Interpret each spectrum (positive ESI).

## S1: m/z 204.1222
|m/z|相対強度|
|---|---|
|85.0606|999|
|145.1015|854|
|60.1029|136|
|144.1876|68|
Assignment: Ion formula C9H18NO4+; adduct and structure open. A better scan would help confirm this. Much of the strong signal is not assigned to this ion. Observed at 121 s.

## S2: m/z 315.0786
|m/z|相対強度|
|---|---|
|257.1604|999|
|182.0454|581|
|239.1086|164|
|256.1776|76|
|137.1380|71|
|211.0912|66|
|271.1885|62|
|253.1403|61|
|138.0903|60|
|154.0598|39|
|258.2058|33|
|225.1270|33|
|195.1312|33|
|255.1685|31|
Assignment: Tentative composition C10H16N2NaO8+. A better scan would help confirm this. Much of the strong signal is not assigned to this ion. Observed at 124 s.

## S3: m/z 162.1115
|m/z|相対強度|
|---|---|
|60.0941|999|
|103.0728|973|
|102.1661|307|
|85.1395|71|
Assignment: Tentative composition C7H16NO3+. A better scan would help confirm this. Much of the strong signal is not assigned to this ion. Observed at 125 s.

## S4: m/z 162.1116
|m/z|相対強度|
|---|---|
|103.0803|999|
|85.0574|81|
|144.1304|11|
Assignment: Tentative composition C7H16NO3+. Much of the strong signal is not assigned to this ion. Observed at 127 s.

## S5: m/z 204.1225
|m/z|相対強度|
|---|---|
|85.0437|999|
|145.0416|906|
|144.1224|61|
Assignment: Ion formula C9H18NO4+; adduct and structure open. A better scan would help confirm this. Much of the strong signal is not assigned to this ion. Observed at 133 s.

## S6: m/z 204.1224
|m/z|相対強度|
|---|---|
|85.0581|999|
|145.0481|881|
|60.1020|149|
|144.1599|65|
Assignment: Ion formula C9H18NO4+; adduct and structure open. A better scan would help confirm this. Much of the strong signal is not assigned to this ion. Observed at 134 s.

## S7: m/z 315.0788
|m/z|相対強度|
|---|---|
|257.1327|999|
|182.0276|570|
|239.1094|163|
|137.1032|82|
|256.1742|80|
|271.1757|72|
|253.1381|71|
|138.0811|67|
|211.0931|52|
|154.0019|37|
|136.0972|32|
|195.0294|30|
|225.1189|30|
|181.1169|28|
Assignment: Tentative composition C10H16N2NaO8+. A better scan would help confirm this. Much of the strong signal is not assigned to this ion. Observed at 149 s.

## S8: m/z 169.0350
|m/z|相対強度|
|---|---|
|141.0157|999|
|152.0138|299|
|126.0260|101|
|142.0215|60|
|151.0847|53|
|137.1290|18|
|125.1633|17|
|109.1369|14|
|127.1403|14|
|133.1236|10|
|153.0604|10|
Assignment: [M+H]+ of C5H4N4O3; best candidate, uncertain: Uric acid, O=c1[nH]c(=O)c2[nH]c(O)nc2[nH]1. Estimated probability 0.62. Observed at 178 s.
Possible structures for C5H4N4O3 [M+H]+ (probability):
- Uric acid, O=c1[nH]c(=O)c2[nH]c(O)nc2[nH]1: 0.62
- not listed: 0.38

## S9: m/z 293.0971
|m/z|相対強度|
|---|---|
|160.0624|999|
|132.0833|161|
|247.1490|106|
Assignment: [M+H]+ of C10H16N2O8; best candidate, uncertain: EDTA, O=C(O)CN(CCN(CC(=O)O)CC(=O)O)CC(=O)O. Estimated probability 0.52. Observed at 191 s.
Possible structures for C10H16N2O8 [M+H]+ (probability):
- EDTA, O=C(O)CN(CCN(CC(=O)O)CC(=O)O)CC(=O)O: 0.52
- not listed: 0.48

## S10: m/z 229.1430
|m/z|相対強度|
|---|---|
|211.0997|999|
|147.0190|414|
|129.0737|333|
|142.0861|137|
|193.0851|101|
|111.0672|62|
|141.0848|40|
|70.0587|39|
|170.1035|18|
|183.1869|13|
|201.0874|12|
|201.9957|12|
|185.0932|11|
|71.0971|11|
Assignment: Ion formula C12H21O4+; adduct and structure open. A better scan would help confirm this. Much of the strong signal is not assigned to this ion. Observed at 192 s.

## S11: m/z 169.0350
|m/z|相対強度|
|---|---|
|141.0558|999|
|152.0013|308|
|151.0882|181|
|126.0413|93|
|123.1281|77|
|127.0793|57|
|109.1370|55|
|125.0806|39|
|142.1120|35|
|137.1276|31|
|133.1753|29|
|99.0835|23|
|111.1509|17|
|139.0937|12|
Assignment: Tentative composition C5H5N4O3+. A better scan would help confirm this. Much of the strong signal is not assigned to this ion. Observed at 233 s.

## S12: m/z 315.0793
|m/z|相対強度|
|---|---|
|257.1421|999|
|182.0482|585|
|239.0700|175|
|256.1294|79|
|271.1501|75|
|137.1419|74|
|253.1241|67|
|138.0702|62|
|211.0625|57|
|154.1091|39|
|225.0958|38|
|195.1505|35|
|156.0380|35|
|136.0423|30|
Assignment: Ion formula C10H16N2NaO8+; adduct and structure open. A better scan would help confirm this. Much of the strong signal is not assigned to this ion. Observed at 239 s.

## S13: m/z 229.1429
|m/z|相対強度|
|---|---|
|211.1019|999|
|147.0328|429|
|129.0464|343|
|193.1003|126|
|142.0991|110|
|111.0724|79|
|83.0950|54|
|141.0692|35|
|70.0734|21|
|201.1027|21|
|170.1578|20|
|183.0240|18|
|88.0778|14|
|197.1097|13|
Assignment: Tentative composition C12H21O4+. A better scan would help confirm this. Much of the strong signal is not assigned to this ion. Observed at 245 s.

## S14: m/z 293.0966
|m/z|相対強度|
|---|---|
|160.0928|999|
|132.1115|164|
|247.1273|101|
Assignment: Tentative composition C10H17N2O8+. Another ion of the same compound would help confirm this. Much of the strong signal is not assigned to this ion. Observed at 277 s.

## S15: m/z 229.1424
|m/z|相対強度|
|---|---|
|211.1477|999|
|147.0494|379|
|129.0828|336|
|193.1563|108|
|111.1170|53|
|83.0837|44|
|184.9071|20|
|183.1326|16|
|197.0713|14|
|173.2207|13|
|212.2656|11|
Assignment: Tentative composition C12H21O4+. A better scan would help confirm this. Much of the strong signal is not assigned to this ion. Observed at 278 s.

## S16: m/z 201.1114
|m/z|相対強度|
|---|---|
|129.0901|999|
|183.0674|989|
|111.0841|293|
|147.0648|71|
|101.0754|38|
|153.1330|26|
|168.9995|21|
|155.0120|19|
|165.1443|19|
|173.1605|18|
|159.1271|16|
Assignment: Tentative composition C10H17O4+. A better scan would help confirm this. Much of the strong signal is not assigned to this ion. Observed at 290 s.

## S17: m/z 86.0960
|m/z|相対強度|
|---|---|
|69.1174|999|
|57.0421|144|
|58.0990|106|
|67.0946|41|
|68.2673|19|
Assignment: Tentative composition C5H12N+. A better scan would help confirm this. Much of the strong signal is not assigned to this ion. Observed at 297 s.

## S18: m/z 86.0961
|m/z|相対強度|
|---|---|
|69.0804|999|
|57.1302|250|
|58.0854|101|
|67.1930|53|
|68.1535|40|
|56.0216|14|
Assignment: Tentative composition C5H12N+. A better scan would help confirm this. Much of the strong signal is not assigned to this ion. Observed at 298 s.

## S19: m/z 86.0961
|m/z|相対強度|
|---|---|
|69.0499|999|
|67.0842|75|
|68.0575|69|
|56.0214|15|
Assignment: Tentative composition C5H12N+. A better scan would help confirm this. Much of the strong signal is not assigned to this ion. Observed at 299 s.

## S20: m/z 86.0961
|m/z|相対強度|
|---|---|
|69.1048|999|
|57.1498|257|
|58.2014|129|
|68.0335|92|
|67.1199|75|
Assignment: Ion formula C5H12N+; adduct and structure open. A better scan would help confirm this. Much of the strong signal is not assigned to this ion. Observed at 300 s.

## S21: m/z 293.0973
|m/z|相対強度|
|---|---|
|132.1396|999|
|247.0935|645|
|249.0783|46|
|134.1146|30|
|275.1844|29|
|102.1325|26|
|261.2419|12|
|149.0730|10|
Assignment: Tentative composition C10H17N2O8+. Another ion of the same compound would help confirm this. Much of the strong signal is not assigned to this ion. Observed at 314 s.

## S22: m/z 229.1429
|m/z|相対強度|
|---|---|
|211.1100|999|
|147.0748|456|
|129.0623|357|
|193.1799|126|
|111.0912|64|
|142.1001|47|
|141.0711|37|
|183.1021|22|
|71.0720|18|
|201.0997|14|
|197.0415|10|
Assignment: Tentative composition C12H21O4+. A better scan would help confirm this. Much of the strong signal is not assigned to this ion. Observed at 333 s.

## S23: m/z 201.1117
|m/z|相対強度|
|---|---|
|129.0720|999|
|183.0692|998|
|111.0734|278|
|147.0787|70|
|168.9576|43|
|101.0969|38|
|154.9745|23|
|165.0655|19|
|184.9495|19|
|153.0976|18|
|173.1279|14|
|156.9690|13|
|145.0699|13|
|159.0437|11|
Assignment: Tentative composition C10H17O4+. A better scan would help confirm this. Much of the strong signal is not assigned to this ion. Observed at 333 s.

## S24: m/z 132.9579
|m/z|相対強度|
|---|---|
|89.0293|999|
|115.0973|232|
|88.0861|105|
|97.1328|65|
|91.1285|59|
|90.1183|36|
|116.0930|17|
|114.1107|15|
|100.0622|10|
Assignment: Reads as inorganic or metal-containing ion. A better scan would help confirm this. Estimated probability 0.76. Observed at 353 s.

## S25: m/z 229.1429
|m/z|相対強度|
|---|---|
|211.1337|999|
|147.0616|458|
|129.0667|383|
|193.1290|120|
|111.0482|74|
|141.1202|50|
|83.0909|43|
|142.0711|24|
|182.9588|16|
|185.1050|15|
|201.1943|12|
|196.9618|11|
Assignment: Tentative composition C12H21O4+. A better scan would help confirm this. Estimated probability 0.86. Observed at 372 s.
Assigned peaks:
- 211.1337 C12H19O3+ (loss of H2O)

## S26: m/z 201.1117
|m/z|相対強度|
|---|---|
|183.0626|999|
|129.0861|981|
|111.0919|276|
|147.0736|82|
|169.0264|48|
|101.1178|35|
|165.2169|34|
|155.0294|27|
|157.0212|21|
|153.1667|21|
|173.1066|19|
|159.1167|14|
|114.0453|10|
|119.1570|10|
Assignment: Tentative composition C10H17O4+. A better scan would help confirm this. Much of the strong signal is not assigned to this ion. Observed at 372 s.

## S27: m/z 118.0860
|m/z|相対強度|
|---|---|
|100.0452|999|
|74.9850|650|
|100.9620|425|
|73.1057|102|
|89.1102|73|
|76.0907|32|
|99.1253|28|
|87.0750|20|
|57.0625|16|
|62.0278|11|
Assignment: Tentative composition C5H12NO2+. A better scan would help confirm this. Much of the strong signal is not assigned to this ion. Observed at 399 s.

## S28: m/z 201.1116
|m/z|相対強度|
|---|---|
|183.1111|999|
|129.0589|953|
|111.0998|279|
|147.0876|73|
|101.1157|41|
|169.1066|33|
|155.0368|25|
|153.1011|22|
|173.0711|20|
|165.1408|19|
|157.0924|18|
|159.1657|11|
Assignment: Tentative composition C10H17O4+. A better scan would help confirm this. Much of the strong signal is not assigned to this ion. Observed at 426 s.

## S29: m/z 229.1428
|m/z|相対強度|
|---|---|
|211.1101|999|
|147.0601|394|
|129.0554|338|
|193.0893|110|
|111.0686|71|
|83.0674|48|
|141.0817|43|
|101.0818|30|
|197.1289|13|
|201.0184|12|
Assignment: Tentative composition C12H21O4+. A better scan would help confirm this. Much of the strong signal is not assigned to this ion. Observed at 428 s.

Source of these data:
Organism or sample type: Homo sapiens
Mass spectrometer: LTQ Orbitrap Velos (Thermo Scientific)
Preparation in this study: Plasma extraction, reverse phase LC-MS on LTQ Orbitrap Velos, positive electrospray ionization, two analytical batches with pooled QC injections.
Material: maternal plasma
Dataset: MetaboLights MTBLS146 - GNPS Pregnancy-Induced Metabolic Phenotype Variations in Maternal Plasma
Tags: Homo sapiens
